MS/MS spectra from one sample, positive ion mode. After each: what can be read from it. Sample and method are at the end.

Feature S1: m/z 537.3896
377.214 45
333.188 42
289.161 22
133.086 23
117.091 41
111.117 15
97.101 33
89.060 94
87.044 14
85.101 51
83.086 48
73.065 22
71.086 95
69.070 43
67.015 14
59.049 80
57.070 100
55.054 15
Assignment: Small ions: 133.086 C6H13O3+, 111.117 C8H15+, 97.101 C7H13+, 89.060 C4H9O2+, 87.044 C4H7O2+, 85.101 C6H13+, 83.086 C6H11+, 73.065 C4H9O+, 71.086 C5H11+, 69.070 C5H9+, 59.049 C3H7O+, 57.070 C4H9+, 55.054 C4H7+. Commonly read as 133.086 (polyethylene glycol unit), 89.060 (polyethylene glycol unit), though other structures fit. Ranked ion formulas (unconfirmed): C30H53N2O6+ (79% of fragment height). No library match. Elutes at 1335 s.

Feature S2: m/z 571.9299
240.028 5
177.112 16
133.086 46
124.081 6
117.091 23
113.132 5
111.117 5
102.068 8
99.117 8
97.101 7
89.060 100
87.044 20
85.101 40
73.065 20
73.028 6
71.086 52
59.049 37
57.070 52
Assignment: Small ions: 133.086 C6H13O3+, 99.117 C7H15+, 97.101 C7H13+, 89.060 C4H9O2+, 87.044 C4H7O2+, 85.101 C6H13+, 73.065 C4H9O+, 73.028 C3H5O2+, 71.086 C5H11+, 59.049 C3H7O+, 57.070 C4H9+. Commonly read as 133.086 (polyethylene glycol unit), 89.060 (polyethylene glycol unit), though other structures fit. Formula: undetermined. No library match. Elutes at 1300 s.

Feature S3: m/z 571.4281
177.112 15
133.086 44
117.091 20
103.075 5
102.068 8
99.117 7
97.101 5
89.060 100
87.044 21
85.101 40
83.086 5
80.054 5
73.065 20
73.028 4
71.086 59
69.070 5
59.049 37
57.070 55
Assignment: Small ions: 117.091 C6H13O2+, 103.075 C5H11O2+, 99.117 C7H15+, 97.101 C7H13+, 89.060 C4H9O2+, 87.044 C4H7O2+, 85.101 C6H13+, 83.086 C6H11+, 73.065 C4H9O+, 71.086 C5H11+, 59.049 C3H7O+, 57.070 C4H9+. Commonly read as 89.060 (polyethylene glycol unit), though other structures fit. Formula: undetermined. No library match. Elutes at 1298 s.

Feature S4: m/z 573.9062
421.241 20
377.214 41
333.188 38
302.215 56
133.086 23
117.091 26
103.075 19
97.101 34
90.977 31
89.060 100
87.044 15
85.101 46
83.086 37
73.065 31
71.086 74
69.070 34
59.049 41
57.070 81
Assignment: Small ions: 133.086 C6H13O3+, 103.075 C5H11O2+, 97.101 C7H13+, 89.060 C4H9O2+, 87.044 C4H7O2+, 85.101 C6H13+, 83.086 C6H11+, 73.065 C4H9O+, 71.086 C5H11+, 69.070 C5H9+, 59.049 C3H7O+, 57.070 C4H9+. Commonly read as 133.086 (polyethylene glycol unit), 89.060 (polyethylene glycol unit), though other structures fit. Formula: undetermined. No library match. Elutes at 1338 s.

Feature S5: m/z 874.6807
177.112 10 C8H17O4+
133.086 25 C6H13O3+
117.091 26 C6H13O2+
111.117 6 C8H15+
99.117 8 C7H15+
97.101 13 C7H13+
89.060 100 C4H9O2+
87.044 20 C4H7O2+
85.101 51 C6H13+
83.086 11 C6H11+
73.065 29 C4H9O+
71.086 70 C5H11+
69.070 8 C5H9+
Assignment: Tentative composition C45H96NO14+. Elutes at 1364 s.

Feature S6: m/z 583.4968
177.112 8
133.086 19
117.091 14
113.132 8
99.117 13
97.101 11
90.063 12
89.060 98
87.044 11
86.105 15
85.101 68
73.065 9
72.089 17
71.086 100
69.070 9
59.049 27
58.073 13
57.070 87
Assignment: Likely formula C31H64O8 ([M+NH4]+, ion C31H68NO8+). Class: Organooxygen compounds. What was isolated is the M+1 isotope of that ion. Elutes at 1327 s.

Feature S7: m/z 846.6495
177.112 9 C8H17O4+
133.086 27 C6H13O3+
117.091 21 C6H13O2+
111.117 5 C8H15+
99.117 6 C7H15+
97.101 10 C7H13+
89.060 100 C4H9O2+
87.044 19 C4H7O2+
85.101 47 C6H13+
83.086 9 C6H11+
73.065 26 C4H9O+
71.086 66 C5H11+
69.070 8 C5H9+
59.049 10 C3H7O+
Assignment: Likely formula C43H88O14 ([M+NH4]+, ion C43H92NO14+). Class: Organooxygen compounds. Elutes at 1323 s.
Chance of each structure for C43H88O14 [M+NH4]+: CCCCCCCCCCCCOCC(C)OCC(C)OCC(C)OCC(C)OCC(C)OCCOCCOCCOCCOCCOCCOCCOCCO (in silico), p=0.14; something else, p=0.86

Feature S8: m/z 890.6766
177.112 8 C8H17O4+
133.086 27 C6H13O3+
117.091 22 C6H13O2+
111.117 5 C8H15+
99.117 6 C7H15+
97.101 9 C7H13+
89.060 100 C4H9O2+
87.044 22 C4H7O2+
85.101 43 C6H13+
85.065 4 C5H9O+
83.086 8 C6H11+
73.065 26 C4H9O+
73.028 4 C3H5O2+
71.086 60 C5H11+
69.070 7 C5H9+
Assignment: [M+NH4]+ of C45H92O15; a weak lead is CCCCCCCCCCCCCCCCCOCCOCCOCCOCCOCCOCCOCCOCCOCCOCCOCCOCCOCCOCCO or something close to it. Class: Organooxygen compounds. Elutes at 1321 s.

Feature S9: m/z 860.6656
177.112 10 C8H17O4+
133.086 29 C6H13O3+
129.091 4 C7H13O2+
117.091 23 C6H13O2+
111.117 6 C8H15+
99.117 7 C7H15+
97.101 12 C7H13+
89.060 100 C4H9O2+
87.044 21 C4H7O2+
85.101 50 C6H13+
83.086 8 C6H11+
73.065 26 C4H9O+
71.086 67 C5H11+
69.070 8 C5H9+
Assignment: [M+NH4]+ of C44H90O14; a weak lead is CCCCCCCCCCCCCCCCCCOCCOCCOCCOCCOCCOCCOCCOCCOCCOCCOCCOCCOCCO or something close to it. Elutes at 1350 s.
Chance of each structure for C44H90O14 [M+NH4]+: CCCCCCCCCCCCCCCCCCOCCOCCOCCOCCOCCOCCOCCOCCOCCOCCOCCOCCOCCO, p=0.50; something else, p=0.50

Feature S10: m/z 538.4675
207.038 9
177.112 7
133.086 17
117.091 12 C6H13O2+
113.132 8 C8H17+
111.117 12 C8H15+
99.117 14 C7H15+
97.101 16 C7H13+
89.060 73
87.080 8 C5H11O+
87.044 12 C4H7O2+
85.101 69 C6H13+
83.086 13 C6H11+
73.065 12 C4H9O+
71.086 100 C5H11+
69.070 13 C5H9+
59.049 16 C3H7O+
57.070 81 C4H9+
Assignment: Likely formula C29H60O7 ([M+NH4]+, ion C29H64NO7+). Class: Organooxygen compounds. Elutes at 1351 s.
Chance of each structure for C29H60O7 [M+NH4]+: CCCCCCCCCCCCCCCOCC(C)OCC(C)OCCOCCOCCOCCO, p=0.07; CCCCCCCCCCCCCCCCCOCCOCCOCCOCCOCCOCCO, p=0.06; something else, p=0.87

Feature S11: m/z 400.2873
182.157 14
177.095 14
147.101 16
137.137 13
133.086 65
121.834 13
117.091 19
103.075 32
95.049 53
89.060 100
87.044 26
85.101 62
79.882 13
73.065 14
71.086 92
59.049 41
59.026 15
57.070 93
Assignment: Small ions: 89.060 C4H9O2+, 87.044 C4H7O2+, 85.101 C6H13+, 71.086 C5H11+, 59.049 C3H7O+, 57.070 C4H9+. Commonly read as 89.060 (polyethylene glycol unit), though other structures fit. Formula: undetermined. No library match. Elutes at 1360 s.

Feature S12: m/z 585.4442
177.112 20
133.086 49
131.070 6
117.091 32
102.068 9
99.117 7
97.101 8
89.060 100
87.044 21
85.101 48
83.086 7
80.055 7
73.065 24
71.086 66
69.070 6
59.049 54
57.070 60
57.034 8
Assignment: Small ions: 133.086 C6H13O3+, 131.070 C6H11O3+, 99.117 C7H15+, 97.101 C7H13+, 89.060 C4H9O2+, 87.044 C4H7O2+, 85.101 C6H13+, 83.086 C6H11+, 73.065 C4H9O+, 71.086 C5H11+, 69.070 C5H9+, 59.049 C3H7O+, 57.070 C4H9+, 57.034 C3H5O+. Commonly read as 133.086 (polyethylene glycol unit), 89.060 (polyethylene glycol unit), though other structures fit. Formula: undetermined. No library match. Elutes at 1325 s.

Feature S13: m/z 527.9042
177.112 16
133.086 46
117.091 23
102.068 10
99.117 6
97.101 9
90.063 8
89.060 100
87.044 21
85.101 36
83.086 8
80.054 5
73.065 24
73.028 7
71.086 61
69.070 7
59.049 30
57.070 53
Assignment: Small ions: 117.091 C6H13O2+, 99.117 C7H15+, 97.101 C7H13+, 89.060 C4H9O2+, 87.044 C4H7O2+, 85.101 C6H13+, 83.086 C6H11+, 73.065 C4H9O+, 73.028 C3H5O2+, 71.086 C5H11+, 69.070 C5H9+, 59.049 C3H7O+, 57.070 C4H9+. Commonly read as 89.060 (polyethylene glycol unit), though other structures fit. Formula: undetermined. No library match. Elutes at 1322 s.

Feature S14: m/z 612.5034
177.112 11
133.086 26
127.148 5 C9H19+
117.091 14 C6H13O2+
113.132 5 C8H17+
111.117 5 C8H15+
103.075 5 C5H11O2+
99.117 9 C7H15+
97.101 9 C7H13+
89.060 100
87.044 11 C4H7O2+
85.101 53 C6H13+
83.086 8 C6H11+
73.065 18 C4H9O+
71.086 71 C5H11+
69.070 7 C5H9+
59.049 10 C3H7O+
57.070 61 C4H9+
Assignment: [M+NH4]+ of C32H66O9; a weak lead is CCCCCCCCCCCCOCCOCCOCCOCCOCCOCCOCCOCCOCCCC or something close to it. Class: Organooxygen compounds. Elutes at 1321 s.
Chance of each structure for C32H66O9 [M+NH4]+: CCCCCCCCCCCCOCCOCCOCCOCCOCCOCCOCCOCCOCCCC, p=0.55; CCCCCCCCCCCCCCCCOCCOCCOCCOCCOCCOCCOCCOCCO, p=0.04; something else, p=0.41

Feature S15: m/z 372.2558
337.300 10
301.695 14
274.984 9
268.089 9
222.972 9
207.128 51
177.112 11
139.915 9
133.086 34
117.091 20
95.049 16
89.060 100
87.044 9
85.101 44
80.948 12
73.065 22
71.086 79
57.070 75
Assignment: Small ions: 117.091 C6H13O2+, 95.049 C6H7O+, 89.060 C4H9O2+, 87.044 C4H7O2+, 85.101 C6H13+, 71.086 C5H11+, 57.070 C4H9+. Commonly read as 89.060 (polyethylene glycol unit), though other structures fit. Formula: undetermined. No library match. Elutes at 1313 s.

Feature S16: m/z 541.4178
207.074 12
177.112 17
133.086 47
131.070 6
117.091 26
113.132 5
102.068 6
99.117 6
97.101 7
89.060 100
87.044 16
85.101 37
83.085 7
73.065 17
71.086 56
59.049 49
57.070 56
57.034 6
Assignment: Small ions: 133.086 C6H13O3+, 117.091 C6H13O2+, 113.132 C8H17+, 99.117 C7H15+, 97.101 C7H13+, 89.060 C4H9O2+, 87.044 C4H7O2+, 85.101 C6H13+, 83.085 C6H11+, 73.065 C4H9O+, 71.086 C5H11+, 59.049 C3H7O+, 57.070 C4H9+, 57.034 C3H5O+. Commonly read as 133.086 (polyethylene glycol unit), 89.060 (polyethylene glycol unit), though other structures fit. Formula: undetermined. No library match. Elutes at 1333 s.

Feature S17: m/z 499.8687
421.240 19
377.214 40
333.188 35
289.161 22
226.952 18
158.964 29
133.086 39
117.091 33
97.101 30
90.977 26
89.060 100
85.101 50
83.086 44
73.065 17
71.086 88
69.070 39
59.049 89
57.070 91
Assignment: Small ions: 97.101 C7H13+, 89.060 C4H9O2+, 85.101 C6H13+, 83.086 C6H11+, 71.086 C5H11+, 69.070 C5H9+, 59.049 C3H7O+, 57.070 C4H9+. Commonly read as 89.060 (polyethylene glycol unit), though other structures fit. Formula: undetermined. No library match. Elutes at 1355 s.

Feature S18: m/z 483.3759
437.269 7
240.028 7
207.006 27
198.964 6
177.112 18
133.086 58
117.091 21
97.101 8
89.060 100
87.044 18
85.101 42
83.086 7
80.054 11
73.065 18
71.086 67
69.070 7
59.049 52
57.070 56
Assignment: Small ions: 97.101 C7H13+, 89.060 C4H9O2+, 87.044 C4H7O2+, 85.101 C6H13+, 83.086 C6H11+, 71.086 C5H11+, 69.070 C5H9+, 59.049 C3H7O+, 57.070 C4H9+. Commonly read as 89.060 (polyethylene glycol unit), though other structures fit. Formula: undetermined. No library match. Elutes at 1319 s.

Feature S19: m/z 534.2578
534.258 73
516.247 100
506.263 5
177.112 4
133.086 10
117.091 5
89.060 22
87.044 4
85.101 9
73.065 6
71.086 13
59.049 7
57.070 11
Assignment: Neutral losses: H2O to 516.247. Ranked ion formulas (unconfirmed): C21H46NO10P2+ (98% of fragment height); C28H37N3NaO6+ (98% of fragment height). If right, neutral C21H45NO10P2, [M+H]+. Under C21H46NO10P2+: fragments: 516.247 C21H44NO9P2+, 506.263 C20H46NO9P2+, 177.112 C8H17O4+, 133.086 C6H13O3+, 117.091 C6H13O2+, 89.060 C4H9O2+, 87.044 C4H7O2+, 85.101 C6H13+, 73.065 C4H9O+, 71.086 C5H11+, 59.049 C3H7O+, 57.070 C4H9+. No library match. Elutes at 1338 s.

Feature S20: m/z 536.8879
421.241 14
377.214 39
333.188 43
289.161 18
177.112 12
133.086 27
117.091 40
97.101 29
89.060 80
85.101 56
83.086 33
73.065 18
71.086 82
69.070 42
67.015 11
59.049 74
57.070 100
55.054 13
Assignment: Small ions: 133.086 C6H13O3+, 97.101 C7H13+, 89.060 C4H9O2+, 85.101 C6H13+, 83.086 C6H11+, 73.065 C4H9O+, 71.086 C5H11+, 69.070 C5H9+, 59.049 C3H7O+, 57.070 C4H9+, 55.054 C4H7+. Commonly read as 133.086 (polyethylene glycol unit), 89.060 (polyethylene glycol unit), though other structures fit. Formula: undetermined. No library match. Elutes at 1333 s.

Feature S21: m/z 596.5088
197.226 14 C14H29+
191.128 7 C9H19O4+
141.164 7 C10H21+
133.086 32
127.148 10 C9H19+
117.091 14 C6H13O2+
113.132 11 C8H17+
103.075 10 C5H11O2+
99.117 18 C7H15+
97.101 8 C7H13+
89.060 81
87.080 11 C5H11O+
87.044 12 C4H7O2+
85.101 68 C6H13+
71.086 100 C5H11+
69.070 8 C5H9+
59.049 39 C3H7O+
57.070 79 C4H9+
Assignment: Likely formula C32H66O8 ([M+NH4]+, ion C32H70NO8+). Class: Organooxygen compounds. Elutes at 1344 s.
Chance of each structure for C32H66O8 [M+NH4]+: CCCCCCCCCCCCCCCCCCOCCOCCOCCOCCOCCOCCOCCO, p=0.49; something else, p=0.51

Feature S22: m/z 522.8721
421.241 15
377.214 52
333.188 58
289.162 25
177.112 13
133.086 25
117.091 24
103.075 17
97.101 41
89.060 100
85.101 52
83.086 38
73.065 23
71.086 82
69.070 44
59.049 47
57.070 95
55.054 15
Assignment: Small ions: 97.101 C7H13+, 89.060 C4H9O2+, 85.101 C6H13+, 83.086 C6H11+, 73.065 C4H9O+, 71.086 C5H11+, 69.070 C5H9+, 59.049 C3H7O+, 57.070 C4H9+, 55.054 C4H7+. Commonly read as 89.060 (polyethylene glycol unit), though other structures fit. Formula: undetermined. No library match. Elutes at 1311 s.

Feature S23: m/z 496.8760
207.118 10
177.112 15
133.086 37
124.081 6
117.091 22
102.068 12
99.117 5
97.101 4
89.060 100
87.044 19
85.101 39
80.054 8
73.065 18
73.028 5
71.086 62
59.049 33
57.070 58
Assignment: Small ions: 133.086 C6H13O3+, 99.117 C7H15+, 89.060 C4H9O2+, 87.044 C4H7O2+, 85.101 C6H13+, 73.065 C4H9O+, 73.028 C3H5O2+, 71.086 C5H11+, 59.049 C3H7O+, 57.070 C4H9+. Commonly read as 133.086 (polyethylene glycol unit), 89.060 (polyethylene glycol unit), though other structures fit. Formula: undetermined. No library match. Elutes at 1312 s.

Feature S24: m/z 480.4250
133.086 51
127.148 8 C9H19+
117.091 9 C6H13O2+
113.132 11 C8H17+
111.117 8 C8H15+
103.075 25 C5H11O2+
99.117 18 C7H15+
97.101 10 C7H13+
90.977 6
89.060 85
87.080 19 C5H11O+
87.044 11 C4H7O2+
85.101 81 C6H13+
83.085 9 C6H11+
71.085 100 C5H11+
69.070 13 C5H9+
59.049 37 C3H7O+
57.070 83 C4H9+
Assignment: [M+NH4]+ of C26H54O6; a weak lead is CCCCCCCCCCCCCOCC(C)OCC(C)OCC(C)OCCOCCO or something close to it. Class: Organooxygen compounds. Elutes at 1317 s.
Chance of each structure for C26H54O6 [M+NH4]+: CCCCCCCCCCCCCOCC(C)OCC(C)OCC(C)OCCOCCO, p=0.35; CCCCCCCCCCCCCCOCC(C)OCC(C)OCCOCCOCCO, p=0.05; something else, p=0.60

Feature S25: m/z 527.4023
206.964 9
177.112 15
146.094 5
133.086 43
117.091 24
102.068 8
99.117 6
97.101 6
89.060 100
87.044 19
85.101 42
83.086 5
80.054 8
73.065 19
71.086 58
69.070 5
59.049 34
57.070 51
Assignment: Small ions: 117.091 C6H13O2+, 99.117 C7H15+, 97.101 C7H13+, 89.060 C4H9O2+, 87.044 C4H7O2+, 85.101 C6H13+, 83.086 C6H11+, 71.086 C5H11+, 69.070 C5H9+, 59.049 C3H7O+, 57.070 C4H9+. Commonly read as 89.060 (polyethylene glycol unit), though other structures fit. Formula: undetermined. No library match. Elutes at 1319 s.

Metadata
Instrument: Q Exactive HF
Setting: river, Luxembourg monitoring
Method: LC-HRMS Q Exactive HF, positive mode
Extract: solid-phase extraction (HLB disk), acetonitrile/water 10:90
Material: river surface water
Data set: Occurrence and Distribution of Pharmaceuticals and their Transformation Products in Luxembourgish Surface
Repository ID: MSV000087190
